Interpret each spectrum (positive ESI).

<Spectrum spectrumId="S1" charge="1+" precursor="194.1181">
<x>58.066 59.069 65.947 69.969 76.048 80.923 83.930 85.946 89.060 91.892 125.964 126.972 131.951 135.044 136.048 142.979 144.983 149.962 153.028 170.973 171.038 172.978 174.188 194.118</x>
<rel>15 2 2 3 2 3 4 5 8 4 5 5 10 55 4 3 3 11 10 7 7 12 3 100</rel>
<label>"C3H8N+" "" "" "" "" "" "" "" "" "" "" "" "" "C8H7O2+ loss of C3H9N" "" "" "" "" "" "" "" "" "" "C11H16NO2+ (precursor)"</label>
</Spectrum>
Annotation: Tentative composition C11H16NO2+. Retention 0.0 min.
Candidates for C11H16NO2 [M]+, with the chance of each: (3-carboxyphenyl)methyl-trimethylazanium, C[N+](C)(C)Cc1cccc(C(=O)O)c1 0.39 | (4-carboxyphenyl)methyl-trimethylazanium, C[N+](C)(C)Cc1ccc(C(=O)O)cc1 0.05 | not listed 0.56

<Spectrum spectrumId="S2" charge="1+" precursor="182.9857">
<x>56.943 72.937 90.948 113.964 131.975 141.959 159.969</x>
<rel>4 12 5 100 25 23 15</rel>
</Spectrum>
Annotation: Likely inorganic or metal-containing ion. Retention 0.1 min.

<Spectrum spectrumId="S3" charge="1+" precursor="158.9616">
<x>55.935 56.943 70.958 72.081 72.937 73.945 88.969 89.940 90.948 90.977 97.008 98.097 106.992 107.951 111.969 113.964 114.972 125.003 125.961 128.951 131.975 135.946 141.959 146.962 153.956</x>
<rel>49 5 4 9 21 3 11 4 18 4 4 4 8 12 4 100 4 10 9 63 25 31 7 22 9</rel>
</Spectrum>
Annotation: Likely inorganic or metal-containing ion. Retention 0.1 min.

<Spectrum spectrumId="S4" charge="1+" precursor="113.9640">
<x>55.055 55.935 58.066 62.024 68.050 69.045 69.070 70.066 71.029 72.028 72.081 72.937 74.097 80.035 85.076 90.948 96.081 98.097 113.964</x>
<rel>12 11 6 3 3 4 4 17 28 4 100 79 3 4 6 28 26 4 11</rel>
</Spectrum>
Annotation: Likely iron adduct ion: FeC2H4NO+. This scan alone may not settle the call. Retention 0.1 min.

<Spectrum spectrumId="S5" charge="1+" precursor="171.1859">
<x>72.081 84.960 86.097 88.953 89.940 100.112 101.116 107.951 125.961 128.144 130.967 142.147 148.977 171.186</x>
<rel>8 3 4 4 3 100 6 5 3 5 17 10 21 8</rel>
<label>"C4H10N+ loss of C6H13N" "" "C5H12N+ loss of C5H11N" "" "" "C6H14N+ loss of C4H9N" "" "" "" "C8H18N+ loss of C2H5N" "" "" "" "C10H23N2+ (precursor)"</label>
</Spectrum>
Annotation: Ion C10H23N2+, likely [M+H]+ of C10H22N2; structure open. Retention 0.1 min.
Candidates for C10H22N2 [M+H]+, with the chance of each: N,N,N',N'-tetraethylethene-1,2-diamine, CCN(C=CN(CC)CC)CC 0.17 | not listed 0.83

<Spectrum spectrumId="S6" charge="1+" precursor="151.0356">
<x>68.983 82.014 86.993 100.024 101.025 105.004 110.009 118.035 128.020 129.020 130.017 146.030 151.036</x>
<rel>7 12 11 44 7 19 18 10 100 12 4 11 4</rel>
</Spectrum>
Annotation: Likely magnesium adduct ion: MgC5H7N2O2+. Retention 0.1 min.

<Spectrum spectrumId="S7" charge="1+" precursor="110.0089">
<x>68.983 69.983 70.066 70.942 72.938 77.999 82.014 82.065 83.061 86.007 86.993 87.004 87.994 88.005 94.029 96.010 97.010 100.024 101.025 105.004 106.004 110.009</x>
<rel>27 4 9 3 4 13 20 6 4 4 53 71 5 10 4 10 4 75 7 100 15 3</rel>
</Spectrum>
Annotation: Likely magnesium adduct ion: MgC3H4NO2+. Retention 0.1 min.

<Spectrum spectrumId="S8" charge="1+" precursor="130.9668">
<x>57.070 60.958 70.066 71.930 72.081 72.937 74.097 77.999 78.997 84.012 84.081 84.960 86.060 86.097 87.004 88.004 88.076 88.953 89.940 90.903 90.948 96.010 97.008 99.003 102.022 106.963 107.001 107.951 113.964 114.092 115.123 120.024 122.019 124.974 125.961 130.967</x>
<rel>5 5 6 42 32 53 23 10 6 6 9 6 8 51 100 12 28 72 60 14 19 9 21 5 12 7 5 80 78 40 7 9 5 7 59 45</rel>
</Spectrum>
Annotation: Likely iron adduct ion: FeC2H5NO2+. Retention 0.1 min.

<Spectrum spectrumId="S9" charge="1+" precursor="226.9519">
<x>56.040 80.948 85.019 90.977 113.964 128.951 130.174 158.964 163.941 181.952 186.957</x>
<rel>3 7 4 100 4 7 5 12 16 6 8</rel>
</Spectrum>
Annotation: Likely inorganic or metal-containing ion. Retention 0.1 min.

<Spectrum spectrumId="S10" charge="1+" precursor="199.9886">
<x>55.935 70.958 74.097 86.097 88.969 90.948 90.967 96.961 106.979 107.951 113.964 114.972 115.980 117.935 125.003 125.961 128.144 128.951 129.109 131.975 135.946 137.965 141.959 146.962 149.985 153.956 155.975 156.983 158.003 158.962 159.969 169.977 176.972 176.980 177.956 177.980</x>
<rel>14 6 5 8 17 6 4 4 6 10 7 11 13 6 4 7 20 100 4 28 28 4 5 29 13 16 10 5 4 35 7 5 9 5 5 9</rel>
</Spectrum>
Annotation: Likely inorganic or metal-containing ion. Retention 0.1 min.

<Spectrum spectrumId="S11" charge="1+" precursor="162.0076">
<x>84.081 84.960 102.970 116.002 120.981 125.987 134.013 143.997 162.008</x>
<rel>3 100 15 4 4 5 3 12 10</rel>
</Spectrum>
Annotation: Likely inorganic or metal-containing ion. Retention 0.2 min.

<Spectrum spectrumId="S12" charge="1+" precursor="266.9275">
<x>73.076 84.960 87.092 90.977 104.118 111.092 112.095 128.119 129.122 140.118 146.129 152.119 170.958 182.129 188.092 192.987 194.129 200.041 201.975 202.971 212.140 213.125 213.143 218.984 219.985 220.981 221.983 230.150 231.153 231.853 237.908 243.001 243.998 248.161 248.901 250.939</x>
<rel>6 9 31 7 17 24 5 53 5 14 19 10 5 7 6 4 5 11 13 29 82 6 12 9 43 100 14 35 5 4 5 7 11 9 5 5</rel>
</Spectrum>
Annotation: Likely inorganic or metal-containing ion. This scan alone may not settle the call. Retention 0.2 min.

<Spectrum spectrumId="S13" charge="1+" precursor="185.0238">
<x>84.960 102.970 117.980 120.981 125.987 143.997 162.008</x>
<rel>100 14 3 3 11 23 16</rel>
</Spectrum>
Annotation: Likely calcium adduct ion: CaC5H9N2O3+. Retention 0.2 min.

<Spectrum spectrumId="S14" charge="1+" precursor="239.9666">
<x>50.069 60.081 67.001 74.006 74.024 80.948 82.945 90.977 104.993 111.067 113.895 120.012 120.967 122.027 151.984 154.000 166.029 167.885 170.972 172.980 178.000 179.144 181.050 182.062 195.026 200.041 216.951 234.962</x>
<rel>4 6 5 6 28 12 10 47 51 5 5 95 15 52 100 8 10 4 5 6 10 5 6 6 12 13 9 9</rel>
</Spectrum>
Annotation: Likely inorganic or metal-containing ion. This scan alone may not settle the call. Retention 0.2 min.

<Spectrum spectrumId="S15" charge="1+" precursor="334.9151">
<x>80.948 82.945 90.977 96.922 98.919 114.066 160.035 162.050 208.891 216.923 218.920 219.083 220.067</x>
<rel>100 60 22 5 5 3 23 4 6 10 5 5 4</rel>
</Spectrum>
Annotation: Likely inorganic or metal-containing ion. Retention 0.2 min.

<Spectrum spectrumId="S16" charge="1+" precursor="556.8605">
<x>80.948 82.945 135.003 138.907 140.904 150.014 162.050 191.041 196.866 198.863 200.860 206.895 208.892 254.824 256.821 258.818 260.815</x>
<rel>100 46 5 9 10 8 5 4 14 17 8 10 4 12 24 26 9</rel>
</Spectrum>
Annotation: Likely inorganic or metal-containing ion. Retention 0.2 min.

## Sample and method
Source: Homo sapiens
MS platform: Q Exactive
Study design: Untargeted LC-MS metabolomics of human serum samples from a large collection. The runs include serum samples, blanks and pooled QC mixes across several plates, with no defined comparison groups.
Run details: material: serum
Project: U19 T1000 Serum Untargeted Metabolomics
